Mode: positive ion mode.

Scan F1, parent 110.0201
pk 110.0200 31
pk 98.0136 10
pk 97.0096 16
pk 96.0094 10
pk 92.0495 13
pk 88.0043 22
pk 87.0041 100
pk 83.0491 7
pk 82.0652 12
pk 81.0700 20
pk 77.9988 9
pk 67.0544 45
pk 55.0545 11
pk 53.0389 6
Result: Reads as magnesium adduct ion (MgC2H4N3O+). This scan alone may not settle the call. Confidence 0.89. It comes off at 7.6 min.

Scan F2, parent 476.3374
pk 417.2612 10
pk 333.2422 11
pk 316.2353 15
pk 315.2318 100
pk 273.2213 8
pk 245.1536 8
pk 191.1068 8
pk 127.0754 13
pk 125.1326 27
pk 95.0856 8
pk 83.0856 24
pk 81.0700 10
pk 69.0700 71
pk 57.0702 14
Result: Best ion formula, uncertain: C28H46NO5+. Confidence 0.79. It comes off at 7.6 min.
Peaks:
- m/z 57.0702 C4H9+
- m/z 69.0700 C5H9+
- m/z 81.0700 C6H9+
- m/z 83.0856 C6H11+
- m/z 95.0856 C7H11+
- m/z 125.1326 C9H17+
- m/z 127.0754 C7H11O2+
- m/z 191.1068 C12H15O2+
- m/z 245.1536 C16H21O2+
- m/z 273.2213 C19H29O+
- m/z 315.2318 C21H31O2+
- m/z 333.2422 C21H33O3+

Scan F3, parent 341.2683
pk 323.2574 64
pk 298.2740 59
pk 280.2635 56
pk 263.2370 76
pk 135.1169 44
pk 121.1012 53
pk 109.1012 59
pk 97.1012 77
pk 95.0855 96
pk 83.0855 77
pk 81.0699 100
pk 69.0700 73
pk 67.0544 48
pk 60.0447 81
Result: Likely formula C20H36O4 ([M+H]+, ion C20H37O4+). Confidence 0.70. It comes off at 7.6 min.
Peaks:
- m/z 67.0544 C5H7+
- m/z 69.0700 C5H9+
- m/z 81.0699 C6H9+
- m/z 83.0855 C6H11+
- m/z 95.0855 C7H11+
- m/z 97.1012 C7H13+
- m/z 109.1012 C8H13+
- m/z 135.1169 C10H15+
- m/z 263.2370 C18H31O+ (C2H6O3 lost)
- m/z 323.2574 C20H35O3+ (H2O lost)

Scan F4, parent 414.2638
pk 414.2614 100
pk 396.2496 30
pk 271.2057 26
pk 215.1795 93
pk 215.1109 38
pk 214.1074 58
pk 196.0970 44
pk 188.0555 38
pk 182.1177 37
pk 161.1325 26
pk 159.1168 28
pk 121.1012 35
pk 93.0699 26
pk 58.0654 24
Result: Candidate ion formulas, none certain: C25H36NO4+ 0.89. Assuming C25H36NO4+: peaks explained: 271.2057 C19H27O+, 215.1795 C16H23+, 214.1074 C10H16NO4+, 196.0970 C10H14NO3+, 182.1177 C10H16NO2+, 161.1325 C12H17+, 159.1168 C12H15+, 93.0699 C7H9+, 58.0654 C3H8N+. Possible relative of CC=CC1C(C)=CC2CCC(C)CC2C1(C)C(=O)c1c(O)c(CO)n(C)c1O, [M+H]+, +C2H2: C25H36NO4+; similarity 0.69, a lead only. It comes off at 7.6 min.

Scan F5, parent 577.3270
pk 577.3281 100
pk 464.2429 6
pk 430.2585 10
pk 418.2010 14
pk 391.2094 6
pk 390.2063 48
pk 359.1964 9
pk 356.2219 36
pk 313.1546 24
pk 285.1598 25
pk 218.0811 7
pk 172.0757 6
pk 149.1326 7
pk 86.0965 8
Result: Small ions: 149.1326 C11H17+, 86.0965 C5H12N+. Candidate ion formulas, none certain: C34H45N2O6+ 0.45. It comes off at 7.6 min.

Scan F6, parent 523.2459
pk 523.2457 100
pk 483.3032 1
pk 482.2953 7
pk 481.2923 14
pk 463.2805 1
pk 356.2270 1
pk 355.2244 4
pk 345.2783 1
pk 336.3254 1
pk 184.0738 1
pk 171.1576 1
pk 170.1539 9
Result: Composition C29H40KO6+; not identified further. This ion alone may not settle the call. It comes off at 7.6 min.

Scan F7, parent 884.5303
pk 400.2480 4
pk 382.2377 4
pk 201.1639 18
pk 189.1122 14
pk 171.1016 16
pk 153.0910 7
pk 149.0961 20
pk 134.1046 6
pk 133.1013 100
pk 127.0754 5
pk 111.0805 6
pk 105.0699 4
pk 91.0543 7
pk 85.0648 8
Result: Likely formula C24H35NO6 ([2M+NH4]+, ion C48H74N3O12+). This ion alone may not settle the call. Confidence 0.73. It comes off at 7.6 min.
Peaks:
- m/z 85.0648 C5H9O+
- m/z 91.0543 C7H7+
- m/z 105.0699 C8H9+
- m/z 111.0805 C7H11O+
- m/z 127.0754 C7H11O2+
- m/z 149.0961 C10H13O+
- m/z 153.0910 C9H13O2+
- m/z 171.1016 C9H15O3+
- m/z 189.1122 C9H17O4+
- m/z 201.1639 C15H21+
- m/z 382.2377 C24H32NO3+
- m/z 400.2480 C24H34NO4+

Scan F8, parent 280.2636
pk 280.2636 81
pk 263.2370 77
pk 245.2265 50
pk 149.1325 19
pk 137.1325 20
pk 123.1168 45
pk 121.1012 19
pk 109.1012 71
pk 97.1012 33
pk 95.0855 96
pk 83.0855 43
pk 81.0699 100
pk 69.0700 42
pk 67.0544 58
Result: Tentatively the lipid FA 18:2 amide (C18H33NO, [M+H]+). Confidence 0.66. It comes off at 7.6 min.
Peaks:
- m/z 67.0544 C5H7+
- m/z 69.0700 C5H9+
- m/z 81.0699 C6H9+
- m/z 83.0855 C6H11+
- m/z 95.0855 C7H11+
- m/z 97.1012 C7H13+
- m/z 109.1012 C8H13+
- m/z 123.1168 C9H15+
- m/z 137.1325 C10H17+
- m/z 149.1325 C11H17+
- m/z 245.2265 C18H29+ (H2O + NH3 lost)
- m/z 263.2370 C18H31O+ (NH3 lost)
- m/z 280.2636 precursor

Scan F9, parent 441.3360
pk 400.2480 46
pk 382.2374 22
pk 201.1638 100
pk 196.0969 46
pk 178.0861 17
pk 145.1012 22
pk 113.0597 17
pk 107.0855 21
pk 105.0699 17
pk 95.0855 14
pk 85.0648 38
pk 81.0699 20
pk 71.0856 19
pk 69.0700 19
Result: Composition C29H45O3+; not identified further. This scan alone may not settle the call. Confidence 0.91. It comes off at 7.6 min.
Peaks:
- m/z 69.0700 C5H9+
- m/z 71.0856 C5H11+
- m/z 81.0699 C6H9+
- m/z 85.0648 C5H9O+
- m/z 95.0855 C7H11+
- m/z 105.0699 C8H9+
- m/z 107.0855 C8H11+
- m/z 113.0597 C6H9O2+
- m/z 145.1012 C11H13+
- m/z 201.1638 C15H21+

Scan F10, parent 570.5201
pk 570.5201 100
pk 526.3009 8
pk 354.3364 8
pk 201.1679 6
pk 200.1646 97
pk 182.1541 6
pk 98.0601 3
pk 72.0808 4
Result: Candidate ion formulas, none certain: C33H68N3O4+ 0.12. It comes off at 7.7 min.

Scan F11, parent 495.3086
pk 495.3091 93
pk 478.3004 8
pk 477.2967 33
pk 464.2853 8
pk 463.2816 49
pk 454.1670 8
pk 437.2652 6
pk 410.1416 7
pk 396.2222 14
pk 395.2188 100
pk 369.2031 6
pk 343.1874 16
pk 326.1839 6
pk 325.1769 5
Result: Best ion formula, uncertain: C29H44NaO5+. Confidence 0.56. It comes off at 7.7 min.
Peaks:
- m/z 325.1769 C19H26NaO3+
- m/z 343.1874 C19H28NaO4+
- m/z 369.2031 C21H30NaO4+
- m/z 395.2188 C23H32NaO4+
- m/z 437.2652 C26H38NaO4+ (C3H6O lost)
- m/z 463.2816 C28H40NaO4+ (CH4O lost)
- m/z 477.2967 C29H42NaO4+ (H2O lost)
- m/z 495.3091 precursor

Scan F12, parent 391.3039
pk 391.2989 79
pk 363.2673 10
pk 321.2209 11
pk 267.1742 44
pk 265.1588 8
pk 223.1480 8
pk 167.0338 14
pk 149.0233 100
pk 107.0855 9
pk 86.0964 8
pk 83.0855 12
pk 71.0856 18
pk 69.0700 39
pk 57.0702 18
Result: Small ions: 107.0855 C8H11+, 86.0964 C5H12N+, 83.0855 C6H11+, 71.0856 C5H11+, 69.0700 C5H9+, 57.0702 C4H9+. It comes off at 7.7 min.

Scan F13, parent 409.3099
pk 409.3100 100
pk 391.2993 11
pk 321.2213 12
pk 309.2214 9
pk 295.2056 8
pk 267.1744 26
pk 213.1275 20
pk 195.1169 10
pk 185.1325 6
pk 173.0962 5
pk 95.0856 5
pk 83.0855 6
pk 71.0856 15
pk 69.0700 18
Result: Composition C28H41O2+; not identified further. This scan alone may not settle the call. Confidence 0.97. It comes off at 7.7 min.
Peaks:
- m/z 69.0700 C5H9+
- m/z 71.0856 C5H11+
- m/z 83.0855 C6H11+
- m/z 95.0856 C7H11+
- m/z 173.0962 C12H13O+
- m/z 185.1325 C14H17+
- m/z 195.1169 C15H15+
- m/z 213.1275 C15H17O+
- m/z 267.1744 C19H23O+
- m/z 295.2056 C21H27O+
- m/z 309.2214 C22H29O+
- m/z 321.2213 C23H29O+ (C5H12O lost)
- m/z 391.2993 C28H39O+ (H2O lost)
- m/z 409.3100 precursor

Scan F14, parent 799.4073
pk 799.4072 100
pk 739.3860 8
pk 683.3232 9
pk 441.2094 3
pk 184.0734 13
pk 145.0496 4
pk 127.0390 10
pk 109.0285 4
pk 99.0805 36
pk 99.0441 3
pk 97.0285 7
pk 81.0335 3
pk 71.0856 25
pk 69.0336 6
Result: Losses from the precursor: C2H4O2 to 739.3860. Small ions: 145.0496 C6H9O4+, 127.0390 C6H7O3+, 109.0285 C6H5O2+, 99.0805 C6H11O+, 99.0441 C5H7O2+, 97.0285 C5H5O2+, 81.0335 C5H5O+, 71.0856 C5H11+, 69.0336 C4H5O+. It comes off at 7.7 min.

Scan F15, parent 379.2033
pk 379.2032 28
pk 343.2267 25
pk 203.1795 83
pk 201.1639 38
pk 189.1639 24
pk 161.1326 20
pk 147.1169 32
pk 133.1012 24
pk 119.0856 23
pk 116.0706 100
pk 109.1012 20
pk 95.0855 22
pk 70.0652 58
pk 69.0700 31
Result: Losses from the precursor: HCl to 343.2267. Small ions: 161.1326 C12H17+, 119.0856 C9H11+, 116.0706 C5H10NO2+, 109.1012 C8H13+, 95.0855 C7H11+, 70.0652 C4H8N+, 69.0700 C5H9+. It comes off at 7.7 min.

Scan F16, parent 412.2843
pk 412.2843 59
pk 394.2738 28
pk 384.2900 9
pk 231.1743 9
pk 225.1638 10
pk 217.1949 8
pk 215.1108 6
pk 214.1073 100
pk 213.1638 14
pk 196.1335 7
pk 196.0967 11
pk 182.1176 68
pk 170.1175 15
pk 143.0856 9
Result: Composition C26H38NO3+; not identified further. Confidence 0.99. It comes off at 7.7 min.
Peaks:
- m/z 143.0856 C11H11+
- m/z 170.1175 C9H16NO2+
- m/z 182.1176 C10H16NO2+
- m/z 196.0967 C10H14NO3+
- m/z 196.1335 C11H18NO2+
- m/z 213.1638 C16H21+
- m/z 217.1949 C16H25+
- m/z 225.1638 C17H21+
- m/z 231.1743 C16H23O+
- m/z 384.2900 C25H38NO2+ (CO lost)
- m/z 394.2738 C26H36NO2+ (H2O lost)
- m/z 412.2843 precursor

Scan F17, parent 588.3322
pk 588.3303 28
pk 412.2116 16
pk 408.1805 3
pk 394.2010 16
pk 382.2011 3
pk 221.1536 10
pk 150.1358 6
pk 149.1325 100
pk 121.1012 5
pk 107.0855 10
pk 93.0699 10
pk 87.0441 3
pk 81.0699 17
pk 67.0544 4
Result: Best ion formula, uncertain: C36H46NO6+. Confidence 0.60. It comes off at 7.7 min.
Peaks:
- m/z 67.0544 C5H7+
- m/z 81.0699 C6H9+
- m/z 93.0699 C7H9+
- m/z 107.0855 C8H11+
- m/z 149.1325 C11H17+
- m/z 221.1536 C14H21O2+
- m/z 394.2010 C24H28NO4+
- m/z 412.2116 C24H30NO5+
- m/z 588.3303 precursor

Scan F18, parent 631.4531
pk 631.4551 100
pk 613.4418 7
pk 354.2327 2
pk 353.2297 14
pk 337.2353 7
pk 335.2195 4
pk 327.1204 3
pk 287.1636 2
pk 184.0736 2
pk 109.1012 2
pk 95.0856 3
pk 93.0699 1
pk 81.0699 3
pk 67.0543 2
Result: Likely formula C36H64O7 ([M+Na]+, ion C36H64NaO7+). This scan alone may not settle the call. Confidence 0.86. It comes off at 7.8 min.
Peaks:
- m/z 67.0543 C5H7+
- m/z 81.0699 C6H9+
- m/z 93.0699 C7H9+
- m/z 95.0856 C7H11+
- m/z 109.1012 C8H13+
- m/z 184.0736 C9H12O4+•
- m/z 287.1636 C18H23O3+
- m/z 335.2195 C18H32NaO4+
- m/z 337.2353 C18H34NaO4+
- m/z 353.2297 C18H34NaO5+
- m/z 631.4551 precursor

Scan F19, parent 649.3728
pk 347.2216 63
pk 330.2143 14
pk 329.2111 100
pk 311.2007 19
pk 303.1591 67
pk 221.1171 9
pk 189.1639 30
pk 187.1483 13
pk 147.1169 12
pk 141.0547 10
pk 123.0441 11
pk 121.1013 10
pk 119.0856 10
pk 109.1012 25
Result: Small ions: 141.0547 C7H9O3+, 123.0441 C7H7O2+, 119.0856 C9H11+, 109.1012 C8H13+. It comes off at 7.8 min.

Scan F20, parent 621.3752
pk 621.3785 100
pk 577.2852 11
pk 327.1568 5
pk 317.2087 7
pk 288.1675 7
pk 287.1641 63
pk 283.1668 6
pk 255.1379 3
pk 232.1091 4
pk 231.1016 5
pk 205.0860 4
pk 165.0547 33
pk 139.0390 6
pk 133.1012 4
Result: Small ions: 139.0390 C7H7O3+. It comes off at 7.8 min.

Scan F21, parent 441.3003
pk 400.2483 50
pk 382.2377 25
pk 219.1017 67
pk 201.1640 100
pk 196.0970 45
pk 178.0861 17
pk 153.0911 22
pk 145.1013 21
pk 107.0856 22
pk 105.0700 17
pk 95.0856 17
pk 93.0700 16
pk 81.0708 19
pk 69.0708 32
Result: Composition C28H41O4+; not identified further. This scan alone may not settle the call. Confidence 0.98. It comes off at 7.8 min.
Peaks:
- m/z 69.0708 C5H9+
- m/z 81.0708 C6H9+
- m/z 93.0700 C7H9+
- m/z 95.0856 C7H11+
- m/z 105.0700 C8H9+
- m/z 107.0856 C8H11+
- m/z 145.1013 C11H13+
- m/z 153.0911 C9H13O2+
- m/z 201.1640 C15H21+
- m/z 219.1017 C13H15O3+

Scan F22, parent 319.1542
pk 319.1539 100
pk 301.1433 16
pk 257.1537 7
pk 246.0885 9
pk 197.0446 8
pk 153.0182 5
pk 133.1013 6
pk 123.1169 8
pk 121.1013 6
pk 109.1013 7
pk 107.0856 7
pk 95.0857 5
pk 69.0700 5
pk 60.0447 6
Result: Likely formula C18H22O5 ([M+H]+, ion C18H23O5+). Confidence 0.78. It comes off at 7.8 min.
Peaks:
- m/z 69.0700 C5H9+
- m/z 95.0857 C7H11+
- m/z 107.0856 C8H11+
- m/z 109.1013 C8H13+
- m/z 123.1169 C9H15+
- m/z 153.0182 C7H5O4+
- m/z 197.0446 C9H9O5+
- m/z 246.0885 C14H14O4+•
- m/z 257.1537 C17H21O2+ (CH2O3 lost)
- m/z 301.1433 C18H21O4+ (H2O lost)
- m/z 319.1539 precursor

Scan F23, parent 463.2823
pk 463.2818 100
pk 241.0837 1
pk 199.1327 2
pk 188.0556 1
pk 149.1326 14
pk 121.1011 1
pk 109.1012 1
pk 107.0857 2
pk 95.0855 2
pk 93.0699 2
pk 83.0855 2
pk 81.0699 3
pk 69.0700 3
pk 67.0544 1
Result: Best ion formula, uncertain: C28H40NaO4+. This ion alone may not settle the call. Confidence 0.69. It comes off at 7.8 min.
Peaks:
- m/z 67.0544 C5H7+
- m/z 69.0700 C5H9+
- m/z 81.0699 C6H9+
- m/z 83.0855 C6H11+
- m/z 93.0699 C7H9+
- m/z 95.0855 C7H11+
- m/z 107.0857 C8H11+
- m/z 109.1012 C8H13+
- m/z 149.1326 C11H17+
- m/z 199.1327 C11H19O3+
- m/z 241.0837 C13H14NaO3+
- m/z 463.2818 precursor

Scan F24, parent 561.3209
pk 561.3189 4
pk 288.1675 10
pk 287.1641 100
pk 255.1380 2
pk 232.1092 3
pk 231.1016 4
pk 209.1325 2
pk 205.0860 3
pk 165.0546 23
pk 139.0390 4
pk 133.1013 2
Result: Candidate ion formulas, none certain: C35H45O6+ 0.75. Assuming C35H45O6+: assigned ions: 287.1641 C18H23O3+, 165.0546 C9H9O3+. It comes off at 7.8 min.

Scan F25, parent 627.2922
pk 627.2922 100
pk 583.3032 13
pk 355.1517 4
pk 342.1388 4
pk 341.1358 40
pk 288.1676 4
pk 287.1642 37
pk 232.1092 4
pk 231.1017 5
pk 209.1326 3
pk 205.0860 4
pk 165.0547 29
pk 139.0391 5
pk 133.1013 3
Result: Losses from the precursor: CO2 to 583.3032. Small ions: 139.0391 C7H7O3+. Candidate ion formulas, none certain: C36H44NaO8+ 0.12. It comes off at 7.8 min.

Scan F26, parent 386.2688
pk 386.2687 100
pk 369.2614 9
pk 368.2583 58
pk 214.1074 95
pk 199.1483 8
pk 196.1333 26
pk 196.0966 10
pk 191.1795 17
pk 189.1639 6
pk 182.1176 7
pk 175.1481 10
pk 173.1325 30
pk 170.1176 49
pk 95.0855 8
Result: Likely formula C24H35NO3 ([M+H]+, ion C24H36NO3+). Confidence 0.92. It comes off at 7.8 min.
Peaks:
- m/z 95.0855 C7H11+
- m/z 170.1176 C9H16NO2+
- m/z 173.1325 C13H17+
- m/z 175.1481 C13H19+
- m/z 182.1176 C10H16NO2+
- m/z 189.1639 C14H21+
- m/z 191.1795 C14H23+
- m/z 196.0966 C10H14NO3+
- m/z 196.1333 C11H18NO2+
- m/z 199.1483 C15H19+
- m/z 368.2583 C24H34NO2+ (H2O lost)
- m/z 386.2687 precursor

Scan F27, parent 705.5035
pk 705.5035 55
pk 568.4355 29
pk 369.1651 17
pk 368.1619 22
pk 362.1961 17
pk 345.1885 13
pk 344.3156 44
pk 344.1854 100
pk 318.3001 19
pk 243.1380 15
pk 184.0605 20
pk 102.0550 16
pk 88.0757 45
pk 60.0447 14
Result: Small ions: 102.0550 C4H8NO2+, 88.0757 C4H10NO+, 60.0447 C2H6NO+. Candidate ion formulas, none certain: C40H69N2O8+ 0.19. It comes off at 7.9 min.

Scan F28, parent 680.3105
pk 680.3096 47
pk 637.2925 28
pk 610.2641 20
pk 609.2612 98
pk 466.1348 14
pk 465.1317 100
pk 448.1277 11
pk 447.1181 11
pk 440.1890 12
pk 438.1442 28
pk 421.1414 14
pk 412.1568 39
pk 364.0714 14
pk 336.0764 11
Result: Unknown. It comes off at 7.9 min.

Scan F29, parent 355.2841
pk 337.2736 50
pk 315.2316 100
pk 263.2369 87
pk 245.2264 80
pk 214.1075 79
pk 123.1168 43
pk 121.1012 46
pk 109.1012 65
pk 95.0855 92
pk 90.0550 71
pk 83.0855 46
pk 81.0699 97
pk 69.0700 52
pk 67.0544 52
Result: Composition C21H39O4+; not identified further. Confidence 1.00. It comes off at 7.9 min.
Peaks:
- m/z 67.0544 C5H7+
- m/z 69.0700 C5H9+
- m/z 81.0699 C6H9+
- m/z 83.0855 C6H11+
- m/z 95.0855 C7H11+
- m/z 109.1012 C8H13+
- m/z 123.1168 C9H15+
- m/z 245.2264 C18H29+
- m/z 263.2369 C18H31O+ (C3H8O3 lost)
- m/z 337.2736 C21H37O3+ (H2O lost)

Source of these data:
Source: Alternaria
Mass spectrometer: Q Exactive
Study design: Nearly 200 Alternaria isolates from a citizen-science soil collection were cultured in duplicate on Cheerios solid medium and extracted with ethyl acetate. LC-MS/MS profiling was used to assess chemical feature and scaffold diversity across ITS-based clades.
Time: 3 weeks
Material: fungal culture extract
Extract: ethyl acetate
Method: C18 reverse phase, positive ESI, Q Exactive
Project: Chemical and Genetic Fungal Diversity
